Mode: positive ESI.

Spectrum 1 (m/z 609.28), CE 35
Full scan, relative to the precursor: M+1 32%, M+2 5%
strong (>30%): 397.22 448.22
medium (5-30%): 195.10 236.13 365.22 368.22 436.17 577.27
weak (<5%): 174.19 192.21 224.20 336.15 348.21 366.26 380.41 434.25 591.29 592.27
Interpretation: [M+H]+ of C33H40N2O9; best candidate, uncertain: Reserpine, COC(=O)C1C2CC3c4[nH]c5cc(OC)ccc5c4CCN3CC2CC(OC(=O)c2cc(OC)c(OC)c(OC)c2)C1OC. The call may need more than this one scan. (p = 0.51). tR 0.1 min.
Possible structures for C33H40N2O9 [M+H]+ (probability): Reserpine, COC(=O)C1C2CC3c4[nH]c5cc(OC)ccc5c4CCN3CC2CC(OC(=O)c2cc(OC)c(OC)c(OC)c2)C1OC 0.51 | Methoserpidine, COC(=O)C1C2CC3c4[nH]c5ccc(OC)cc5c4CCN3CC2CC(OC(=O)c2cc(OC)c(OC)c(OC)c2)C1OC 0.07 | other 0.42

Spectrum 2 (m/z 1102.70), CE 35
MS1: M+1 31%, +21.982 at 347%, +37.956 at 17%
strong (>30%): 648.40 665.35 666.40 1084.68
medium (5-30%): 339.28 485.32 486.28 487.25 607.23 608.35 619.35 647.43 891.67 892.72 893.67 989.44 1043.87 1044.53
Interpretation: Ion formula probably C56H100N3O18+. The call may need more than this one scan. (p = 0.53). tR 4.6 min.

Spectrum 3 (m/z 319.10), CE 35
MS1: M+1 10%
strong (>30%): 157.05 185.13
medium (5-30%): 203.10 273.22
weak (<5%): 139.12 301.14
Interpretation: Ion formula probably C11H20NaO9+. The call may need more than this one scan. (p = 0.78). tR 9.8 min.

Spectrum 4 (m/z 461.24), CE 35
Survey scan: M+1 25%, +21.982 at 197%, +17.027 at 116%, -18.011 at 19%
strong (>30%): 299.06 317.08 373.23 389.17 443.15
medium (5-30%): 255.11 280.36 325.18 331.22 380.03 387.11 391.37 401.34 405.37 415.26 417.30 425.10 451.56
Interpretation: Ion formula probably C23H33N4O6+. The call may need more than this one scan. tR 37.1 min.

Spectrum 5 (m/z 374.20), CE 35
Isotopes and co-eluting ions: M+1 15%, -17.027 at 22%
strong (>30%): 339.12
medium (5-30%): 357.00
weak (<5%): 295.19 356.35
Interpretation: Ion formula probably C21H28NO5+. The call may need more than this one scan. tR 39.8 min.

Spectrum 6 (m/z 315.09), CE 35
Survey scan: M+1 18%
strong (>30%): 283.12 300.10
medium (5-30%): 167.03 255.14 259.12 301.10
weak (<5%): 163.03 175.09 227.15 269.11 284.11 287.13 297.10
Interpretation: Ion formula probably C17H15O6+. The call may need more than this one scan. tR 43.7 min.

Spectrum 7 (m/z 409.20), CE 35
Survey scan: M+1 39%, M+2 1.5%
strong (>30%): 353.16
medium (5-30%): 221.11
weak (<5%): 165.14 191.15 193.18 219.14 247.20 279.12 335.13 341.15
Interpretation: Ion formula probably C25H29O5+. The call may need more than this one scan. tR 46.5 min.

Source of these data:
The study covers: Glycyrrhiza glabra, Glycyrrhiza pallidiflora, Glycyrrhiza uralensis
MS platform: LTQ-FT (Thermo Fisher Scientific)
Run details: tissue: leaf; organism: Glycyrrhiza glabra; isolate: KDRI2022_SE34_GG0001
Project: Comparison of leaf metabolits among Glycyrrhiza species
Accession: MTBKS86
